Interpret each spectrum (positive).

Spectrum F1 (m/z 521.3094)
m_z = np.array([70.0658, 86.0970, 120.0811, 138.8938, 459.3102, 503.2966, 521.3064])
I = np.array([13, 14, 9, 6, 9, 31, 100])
Fragments with one fitting formula: 120.0811 C8H10N+, 86.0970 C5H12N+, 70.0658 C4H8N+. Possible markers: 120.0811 (phenylalanine immonium), 86.0970 (leucine or isoleucine immonium), 70.0658 (proline immonium). It comes off at 3.5 min.

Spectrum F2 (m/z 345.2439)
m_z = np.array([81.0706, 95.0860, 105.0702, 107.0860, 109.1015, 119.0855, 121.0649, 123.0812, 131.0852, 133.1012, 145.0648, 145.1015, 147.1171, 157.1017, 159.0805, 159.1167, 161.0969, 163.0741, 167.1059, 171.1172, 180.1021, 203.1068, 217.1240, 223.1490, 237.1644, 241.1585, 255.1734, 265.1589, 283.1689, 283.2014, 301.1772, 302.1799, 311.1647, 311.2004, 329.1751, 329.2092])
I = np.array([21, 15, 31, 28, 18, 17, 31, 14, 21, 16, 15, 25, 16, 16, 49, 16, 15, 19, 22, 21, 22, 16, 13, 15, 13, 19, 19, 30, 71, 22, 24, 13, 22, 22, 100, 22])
ion = ["C6H9+", "C7H11+", "C8H9+", "C8H11+", "C8H13+", "C9H11+", "C8H9O+", "C8H11O+", "C10H11+", "C10H13+", "C10H9O+", "C11H13+", "C11H15+", "C12H13+", "C11H11O+", "C12H15+", "C11H13O+", "", "C10H15O2+", "C13H15+", "", "C13H15O2+", "", "", "", "C17H21O+", "", "C19H21O+ (loss of C3H12O2)", "C19H23O2+ (loss of C3H10O)", "", "", "", "", "C21H27O2+ (loss of CH6O)", "", ""]
Best ion formula, uncertain: C22H33O3+. This scan alone may not settle the call. Confidence 0.68. It comes off at 3.5 min.

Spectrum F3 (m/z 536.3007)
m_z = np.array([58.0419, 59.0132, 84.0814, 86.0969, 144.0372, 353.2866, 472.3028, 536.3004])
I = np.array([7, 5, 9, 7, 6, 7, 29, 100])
Fragments with one fitting formula: 86.0969 C5H12N+, 84.0814 C5H10N+, 59.0132 C2H3O2+. Possible markers: 86.0969 (leucine or isoleucine immonium), 84.0814 (lysine or pipecolate immonium). It comes off at 3.5 min.

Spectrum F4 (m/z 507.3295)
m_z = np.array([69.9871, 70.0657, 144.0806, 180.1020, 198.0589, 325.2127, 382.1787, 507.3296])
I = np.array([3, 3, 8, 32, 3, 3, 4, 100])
Fragments with one fitting formula: 144.0806 C10H10N+, 70.0657 C4H8N+. It comes off at 3.8 min.

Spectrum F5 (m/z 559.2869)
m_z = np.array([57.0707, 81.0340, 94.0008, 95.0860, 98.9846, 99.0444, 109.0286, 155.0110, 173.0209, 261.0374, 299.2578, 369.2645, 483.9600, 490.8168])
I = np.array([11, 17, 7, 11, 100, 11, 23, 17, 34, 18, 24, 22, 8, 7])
ion = ["C4H9+", "C5H5O+", "", "C7H11+", "H4O4P+", "C5H7O2+", "C6H5O2+", "C3H8O5P+", "C3H10O6P+", "C6H14O9P+", "C18H35O3+", "C21H37O5+", "", ""]
Tentatively the lipid LPI 15:0 (C24H47O12P, [M+H]+). Confidence 0.57. It comes off at 5.0 min.

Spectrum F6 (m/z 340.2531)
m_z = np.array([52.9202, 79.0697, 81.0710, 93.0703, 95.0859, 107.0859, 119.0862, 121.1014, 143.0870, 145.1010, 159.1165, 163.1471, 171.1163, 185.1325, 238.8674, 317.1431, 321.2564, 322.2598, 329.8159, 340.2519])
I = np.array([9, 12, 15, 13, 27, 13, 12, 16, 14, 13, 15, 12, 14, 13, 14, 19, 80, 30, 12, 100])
Fragments with one fitting formula: 121.1014 C9H13+, 119.0862 C9H11+, 107.0859 C8H11+, 95.0859 C7H11+, 93.0703 C7H9+. It comes off at 5.5 min.

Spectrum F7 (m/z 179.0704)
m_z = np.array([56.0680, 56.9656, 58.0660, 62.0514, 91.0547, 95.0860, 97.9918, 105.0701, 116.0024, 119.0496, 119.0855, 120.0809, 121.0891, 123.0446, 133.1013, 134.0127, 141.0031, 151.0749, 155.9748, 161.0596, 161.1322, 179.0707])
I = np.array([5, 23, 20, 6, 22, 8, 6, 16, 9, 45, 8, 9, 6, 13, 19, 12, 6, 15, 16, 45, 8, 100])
Mass differences fit H2O to 161.0596, CO to 151.0749, C2H4O2 to 119.0496, C2H2O3 to 105.0701. Fragments with one fitting formula: 123.0446 C7H7O2+, 119.0855 C9H11+, 105.0701 C8H9+, 91.0547 C7H7+. Possible markers: 91.0547 (benzyl or tropylium). It comes off at 5.9 min.

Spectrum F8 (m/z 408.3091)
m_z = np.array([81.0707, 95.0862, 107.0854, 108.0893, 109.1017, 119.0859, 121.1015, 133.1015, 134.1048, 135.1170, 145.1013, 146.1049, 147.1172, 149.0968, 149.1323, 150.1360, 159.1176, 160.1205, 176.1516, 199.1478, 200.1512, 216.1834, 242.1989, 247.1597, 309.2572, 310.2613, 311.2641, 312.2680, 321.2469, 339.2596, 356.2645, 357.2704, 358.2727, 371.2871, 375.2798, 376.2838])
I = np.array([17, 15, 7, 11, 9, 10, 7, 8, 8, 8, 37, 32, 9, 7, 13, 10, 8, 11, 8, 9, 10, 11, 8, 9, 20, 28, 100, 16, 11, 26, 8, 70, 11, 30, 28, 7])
Fragments with one fitting formula: 159.1176 C12H15+, 149.1323 C11H17+, 149.0968 C10H13O+, 147.1172 C11H15+, 145.1013 C11H13+, 135.1170 C10H15+, 133.1015 C10H13+, 121.1015 C9H13+, 119.0859 C9H11+, 109.1017 C8H13+, 107.0854 C8H11+, 95.0862 C7H11+. It comes off at 6.4 min.

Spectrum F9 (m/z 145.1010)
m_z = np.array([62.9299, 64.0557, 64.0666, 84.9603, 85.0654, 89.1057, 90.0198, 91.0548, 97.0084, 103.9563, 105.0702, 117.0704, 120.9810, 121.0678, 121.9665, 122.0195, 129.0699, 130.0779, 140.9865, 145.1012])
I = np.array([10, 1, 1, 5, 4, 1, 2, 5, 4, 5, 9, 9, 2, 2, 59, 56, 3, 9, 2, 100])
Best ion formula, uncertain: C11H13+. Possibly formed in the source. Some main peaks are unassigned, so the spectrum may be mixed. It comes off at 6.4 min.

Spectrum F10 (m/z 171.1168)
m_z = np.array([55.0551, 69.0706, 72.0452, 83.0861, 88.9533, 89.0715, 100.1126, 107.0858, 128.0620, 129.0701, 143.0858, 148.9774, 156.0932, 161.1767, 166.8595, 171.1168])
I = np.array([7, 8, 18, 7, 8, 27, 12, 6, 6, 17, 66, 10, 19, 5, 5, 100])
ion = ["C4H7+", "C5H9+", "", "C6H11+ (loss of C7H4)", "", "", "", "C8H11+ (loss of C5H4)", "", "C10H9+ (loss of C3H6)", "C11H11+ (loss of C2H4)", "", "C12H12+•", "", "", "C13H15+ precursor"]
The ion is C13H15+. This scan alone may not settle the call. Confidence 0.96. It comes off at 6.8 min.

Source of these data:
Organism or sample type: Rattus norvegicus
Instrument: Q Exactive
Treatment: prebiotic diet (GOS and polydextrose)
Latitude and longitude as deposited: 42.06 N, 87.67 W
Time: time point 2
Strain: Sprague Dawley
Extract: methanol-water methanol-water (1:1)
Method: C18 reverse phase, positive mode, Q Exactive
Material: feces
Dataset: ONR Primary - Stool and Plasma
Keywords: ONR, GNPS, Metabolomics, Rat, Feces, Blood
